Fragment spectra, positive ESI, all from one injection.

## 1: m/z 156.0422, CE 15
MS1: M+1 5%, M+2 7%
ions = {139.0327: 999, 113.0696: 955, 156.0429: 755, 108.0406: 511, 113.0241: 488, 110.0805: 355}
Ion formula probably C5H11KNO2+. Another ion of the same compound would help confirm this. Some main peaks are unassigned, so the spectrum may be mixed. Observed at 7.5 min.

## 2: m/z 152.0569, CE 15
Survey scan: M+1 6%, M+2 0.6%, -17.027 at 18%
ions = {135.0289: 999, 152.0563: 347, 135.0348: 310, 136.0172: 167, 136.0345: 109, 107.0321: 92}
The ion is C5H6N5O+. This scan alone may not settle the call. Observed at 7.6 min.

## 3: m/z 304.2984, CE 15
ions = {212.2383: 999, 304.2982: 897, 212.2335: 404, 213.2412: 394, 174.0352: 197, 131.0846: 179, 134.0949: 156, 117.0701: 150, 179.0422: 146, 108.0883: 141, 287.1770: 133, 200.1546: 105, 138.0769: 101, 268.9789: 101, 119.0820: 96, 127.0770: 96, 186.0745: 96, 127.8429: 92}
Ion formula probably C21H38N+. Observed at 7.7 min.

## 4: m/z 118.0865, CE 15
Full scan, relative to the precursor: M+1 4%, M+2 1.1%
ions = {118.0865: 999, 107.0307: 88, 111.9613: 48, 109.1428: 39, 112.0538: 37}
Ion formula probably C5H12NO2+. Observed at 7.8 min.

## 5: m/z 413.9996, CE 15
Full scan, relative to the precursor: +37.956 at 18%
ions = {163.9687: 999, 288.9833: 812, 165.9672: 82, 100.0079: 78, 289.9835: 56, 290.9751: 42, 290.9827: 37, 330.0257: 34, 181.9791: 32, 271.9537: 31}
Reads as inorganic or metal-containing ion. Observed at 8.1 min.

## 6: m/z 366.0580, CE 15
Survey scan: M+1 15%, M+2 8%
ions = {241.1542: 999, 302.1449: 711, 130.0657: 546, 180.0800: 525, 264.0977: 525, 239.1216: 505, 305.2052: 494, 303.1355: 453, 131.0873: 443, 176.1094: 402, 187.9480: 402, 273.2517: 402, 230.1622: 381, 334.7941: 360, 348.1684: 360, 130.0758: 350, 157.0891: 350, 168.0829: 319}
By mass alone: 130.0657 C9H8N+. No confident formula. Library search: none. Observed at 8.2 min.

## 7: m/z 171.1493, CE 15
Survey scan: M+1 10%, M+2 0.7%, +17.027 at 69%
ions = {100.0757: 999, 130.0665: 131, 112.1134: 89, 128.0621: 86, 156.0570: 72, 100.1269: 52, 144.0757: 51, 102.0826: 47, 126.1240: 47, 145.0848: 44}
Ion formula probably C9H19N2O+. Another ion of the same compound would help confirm this. Observed at 8.5 min.
Annotated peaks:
  112.1134 = C7H14N+ (C2H5NO lost)
  100.0757 = C5H10NO+ (C4H9N lost)

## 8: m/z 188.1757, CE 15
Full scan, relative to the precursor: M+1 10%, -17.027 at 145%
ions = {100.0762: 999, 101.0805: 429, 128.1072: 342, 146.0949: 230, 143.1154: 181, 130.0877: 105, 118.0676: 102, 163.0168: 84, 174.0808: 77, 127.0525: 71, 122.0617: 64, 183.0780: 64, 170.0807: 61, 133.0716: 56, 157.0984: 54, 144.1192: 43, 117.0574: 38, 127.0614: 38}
Ion C9H22N3O+, likely [M+H]+ of C9H21N3O; structure open. This scan alone may not settle the call. Observed at 8.5 min.
Annotated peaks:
  128.1072 = C7H14NO+ (C2H8N2 lost)
  100.0762 = C5H10NO+ (C4H12N2 lost)

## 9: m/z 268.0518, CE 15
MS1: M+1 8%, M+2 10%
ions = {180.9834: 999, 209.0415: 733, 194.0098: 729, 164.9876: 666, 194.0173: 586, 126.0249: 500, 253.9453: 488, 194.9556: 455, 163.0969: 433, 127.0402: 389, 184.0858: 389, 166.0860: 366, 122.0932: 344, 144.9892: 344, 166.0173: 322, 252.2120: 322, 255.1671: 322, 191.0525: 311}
Ion formula probably C9H15KN3O2S+. Another ion of the same compound would help confirm this. Observed at 8.9 min.

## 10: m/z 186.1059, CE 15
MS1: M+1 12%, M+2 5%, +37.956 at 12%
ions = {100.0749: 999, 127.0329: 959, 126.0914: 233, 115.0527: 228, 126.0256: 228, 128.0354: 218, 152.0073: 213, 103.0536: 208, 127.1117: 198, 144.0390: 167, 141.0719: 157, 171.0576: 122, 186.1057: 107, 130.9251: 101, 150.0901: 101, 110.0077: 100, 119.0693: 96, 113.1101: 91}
Ion formula probably C8H16N3S+. This scan alone may not settle the call. Some main peaks are unassigned, so the spectrum may be mixed. Observed at 9.2 min.

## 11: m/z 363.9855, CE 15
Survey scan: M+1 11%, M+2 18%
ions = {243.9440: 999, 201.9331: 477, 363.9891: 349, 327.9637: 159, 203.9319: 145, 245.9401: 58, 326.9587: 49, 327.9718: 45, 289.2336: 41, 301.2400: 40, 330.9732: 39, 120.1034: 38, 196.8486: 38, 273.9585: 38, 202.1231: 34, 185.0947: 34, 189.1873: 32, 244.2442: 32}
Reads as inorganic or metal-containing ion. This scan alone may not settle the call. Observed at 9.2 min.

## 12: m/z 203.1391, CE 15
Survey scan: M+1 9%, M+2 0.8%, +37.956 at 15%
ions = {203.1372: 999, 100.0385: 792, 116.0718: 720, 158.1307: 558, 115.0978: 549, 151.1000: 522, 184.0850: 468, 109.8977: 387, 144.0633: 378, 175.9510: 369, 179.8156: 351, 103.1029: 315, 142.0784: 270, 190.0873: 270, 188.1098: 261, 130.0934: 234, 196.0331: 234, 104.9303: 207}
By mass alone: 116.0718 C5H10NO2+. Tentative formulas, best first: C9H19N2O3+, score 0.11. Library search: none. Observed at 9.3 min.

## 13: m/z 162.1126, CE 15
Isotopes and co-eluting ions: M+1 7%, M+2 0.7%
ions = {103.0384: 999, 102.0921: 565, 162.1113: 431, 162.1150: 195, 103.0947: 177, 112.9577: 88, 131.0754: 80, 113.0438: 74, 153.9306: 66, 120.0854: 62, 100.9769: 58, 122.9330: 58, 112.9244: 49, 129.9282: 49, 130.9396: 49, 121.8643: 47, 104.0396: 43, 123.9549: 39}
Ion C7H16NO3+, likely [M]+ of C7H16NO3; structure open. This scan alone may not settle the call. Observed at 10.0 min.
Annotated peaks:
  162.1113 = precursor
  103.0384 = C4H7O3+ (C3H9N lost)
  102.0921 = C5H12NO+ (C2H4O2 lost)
Candidates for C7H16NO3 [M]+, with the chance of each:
  0.12 CC(=O)OC(O)C[N+](C)(C)C (in silico)
  0.10 Carnitine, C[N+](C)(C)CC(O)CC(=O)O
  0.06 (2-hydroxy-3-methoxy-3-oxopropyl)-trimethylazanium, COC(=O)C(O)C[N+](C)(C)C
  0.72 other

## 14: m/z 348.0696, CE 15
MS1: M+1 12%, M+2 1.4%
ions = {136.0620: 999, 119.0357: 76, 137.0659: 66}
[M+H]+ of C10H14N5O7P; probably adenosine 5'-monophosphate, Nc1ncnc2c1ncn2C1OC(COP(=O)(O)O)C(O)C1O or a near isomer. Observed at 10.9 min.
Annotated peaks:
  136.0620 = C5H6N5+
  119.0357 = C5H3N4+
Candidates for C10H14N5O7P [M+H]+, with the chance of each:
  0.30 adenosine 5'-monophosphate, Nc1ncnc2c1ncn2C1OC(COP(=O)(O)O)C(O)C1O
  0.05 3'-AMP, Nc1ncnc2c1ncn2C1OC(CO)C(OP(=O)(O)O)C1O
  0.04 2'-Adenylic acid, Nc1ncnc2c1ncn2C1OC(CO)C(O)C1OP(=O)(O)O
  0.61 other

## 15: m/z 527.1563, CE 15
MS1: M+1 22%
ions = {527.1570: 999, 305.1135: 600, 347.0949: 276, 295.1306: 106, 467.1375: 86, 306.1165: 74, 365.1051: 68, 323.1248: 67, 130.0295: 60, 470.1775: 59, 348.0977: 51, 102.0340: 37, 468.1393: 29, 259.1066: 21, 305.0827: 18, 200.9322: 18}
Ion formula probably C18H32NaO16+. This scan alone may not settle the call. Observed at 12.3 min.

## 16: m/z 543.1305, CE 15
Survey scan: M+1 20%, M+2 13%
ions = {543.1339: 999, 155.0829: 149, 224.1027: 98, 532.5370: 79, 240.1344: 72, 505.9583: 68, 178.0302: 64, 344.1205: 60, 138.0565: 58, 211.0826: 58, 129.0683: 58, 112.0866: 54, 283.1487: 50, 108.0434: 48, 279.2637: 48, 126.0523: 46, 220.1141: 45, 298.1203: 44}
By mass alone: 112.0866 C5H10N3+. No confident formula. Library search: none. Observed at 12.4 min.

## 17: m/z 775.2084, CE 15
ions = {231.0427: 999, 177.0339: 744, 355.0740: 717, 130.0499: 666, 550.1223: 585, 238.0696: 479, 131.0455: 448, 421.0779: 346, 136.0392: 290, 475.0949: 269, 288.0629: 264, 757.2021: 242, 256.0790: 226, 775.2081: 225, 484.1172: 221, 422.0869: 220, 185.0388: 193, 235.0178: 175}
Ion formula probably C26H43N6O17S2+. The spectrum may be mixed. Observed at 12.8 min.
Annotated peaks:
  775.2081 = precursor
  757.2021 = C26H41N6O16S2+ (H2O lost)
  136.0392 = C7H6NO2+
  131.0455 = C4H7N2O3+
  130.0499 = C5H8NO3+
Candidates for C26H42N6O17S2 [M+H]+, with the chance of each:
  0.17 NC(CCC(=O)NC(CSSCC(NC(=O)CCC(NCC(=O)C(O)C(O)C(O)CO)C(=O)O)C(=O)NCC(=O)O)C(=O)NCC(=O)O)C(=O)O (in silico)
  0.83 other

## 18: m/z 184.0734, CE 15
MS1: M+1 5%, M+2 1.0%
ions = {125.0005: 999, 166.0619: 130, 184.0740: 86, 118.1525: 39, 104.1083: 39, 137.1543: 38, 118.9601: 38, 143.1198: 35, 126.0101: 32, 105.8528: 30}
Ion formula probably C5H15NO4P+. This scan alone may not settle the call. Observed at 13.2 min.
Annotated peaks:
  184.0740 = precursor
  166.0619 = C5H13NO3P+ (H2O lost)
  125.0005 = C2H6O4P+ (C3H9N lost)

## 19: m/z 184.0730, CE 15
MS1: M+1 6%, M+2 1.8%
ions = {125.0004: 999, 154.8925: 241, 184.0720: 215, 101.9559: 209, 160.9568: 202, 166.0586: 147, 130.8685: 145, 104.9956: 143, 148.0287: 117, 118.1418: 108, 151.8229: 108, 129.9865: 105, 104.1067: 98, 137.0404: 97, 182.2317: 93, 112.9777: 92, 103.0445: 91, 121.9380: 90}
Ion formula probably C5H15NO4P+. Observed at 13.5 min.

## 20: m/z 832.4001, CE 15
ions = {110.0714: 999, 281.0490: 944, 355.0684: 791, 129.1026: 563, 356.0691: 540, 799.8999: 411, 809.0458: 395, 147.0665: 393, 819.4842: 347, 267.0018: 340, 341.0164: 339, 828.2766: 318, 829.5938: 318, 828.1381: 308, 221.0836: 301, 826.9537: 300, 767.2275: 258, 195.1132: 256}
No confident formula. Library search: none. The spectrum may be mixed. Observed at 13.7 min.

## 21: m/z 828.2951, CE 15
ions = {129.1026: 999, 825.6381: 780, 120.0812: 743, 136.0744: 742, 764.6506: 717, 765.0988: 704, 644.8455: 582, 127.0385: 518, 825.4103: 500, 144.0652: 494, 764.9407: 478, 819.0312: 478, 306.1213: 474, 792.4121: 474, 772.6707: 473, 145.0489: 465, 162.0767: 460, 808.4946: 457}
Ion formula probably C30H54NO25+. This scan alone may not settle the call. Some main peaks are unassigned, so the spectrum may be mixed. The spectrum may be mixed. Observed at 15.0 min.

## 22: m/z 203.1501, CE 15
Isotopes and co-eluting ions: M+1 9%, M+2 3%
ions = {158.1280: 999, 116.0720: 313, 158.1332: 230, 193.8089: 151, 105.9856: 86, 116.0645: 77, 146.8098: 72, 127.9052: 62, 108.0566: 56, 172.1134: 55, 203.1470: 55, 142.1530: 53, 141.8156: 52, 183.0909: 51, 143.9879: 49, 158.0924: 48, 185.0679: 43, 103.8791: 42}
[M+H]+ of C8H18N4O2; best candidate, uncertain: Symmetric dimethylarginine, CN=C(NC)NCCCC(N)C(=O)O. This spectrum alone may not be enough to confirm it. Observed at 15.3 min.
Annotated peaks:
  158.1280 = C7H16N3O+ (CH3NO lost)
  158.0924 = C6H12N3O2+ (C2H7N lost)
  108.0566 = C5H6N3+ (C3H13NO2 lost)
Candidates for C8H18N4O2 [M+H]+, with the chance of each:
  0.56 Symmetric dimethylarginine, CN=C(NC)NCCCC(N)C(=O)O
  0.44 other

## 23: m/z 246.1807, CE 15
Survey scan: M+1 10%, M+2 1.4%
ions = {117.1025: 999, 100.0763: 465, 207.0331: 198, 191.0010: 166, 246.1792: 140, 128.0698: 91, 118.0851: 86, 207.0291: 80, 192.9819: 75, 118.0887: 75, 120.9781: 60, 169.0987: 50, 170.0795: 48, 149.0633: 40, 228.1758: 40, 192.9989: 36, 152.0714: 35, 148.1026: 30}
Ion formula probably C11H24N3O3+. Observed at 15.3 min.
Annotated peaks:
  246.1792 = precursor
  128.0698 = C6H10NO2+
  117.1025 = C5H13N2O+
  100.0763 = C5H10NO+

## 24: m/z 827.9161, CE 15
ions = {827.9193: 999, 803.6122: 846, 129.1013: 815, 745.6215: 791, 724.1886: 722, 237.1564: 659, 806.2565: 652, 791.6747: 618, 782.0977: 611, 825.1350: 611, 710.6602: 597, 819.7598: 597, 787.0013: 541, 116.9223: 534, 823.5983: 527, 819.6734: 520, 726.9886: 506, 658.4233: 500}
Reads as multiply charged ion. Another ion of the same compound would help confirm this. The spectrum may be mixed. Observed at 15.4 min.

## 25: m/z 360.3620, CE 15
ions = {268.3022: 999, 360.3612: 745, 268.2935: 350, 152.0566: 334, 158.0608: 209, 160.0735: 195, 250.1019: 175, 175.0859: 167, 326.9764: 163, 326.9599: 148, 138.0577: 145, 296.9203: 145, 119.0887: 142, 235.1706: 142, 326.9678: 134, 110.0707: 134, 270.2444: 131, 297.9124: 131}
Ion formula probably C25H46N+. Some main peaks are unassigned, so the spectrum may be mixed. The spectrum may be mixed. Observed at 15.5 min.

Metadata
Mass spectrometer: Waters SYNAPT G2-S
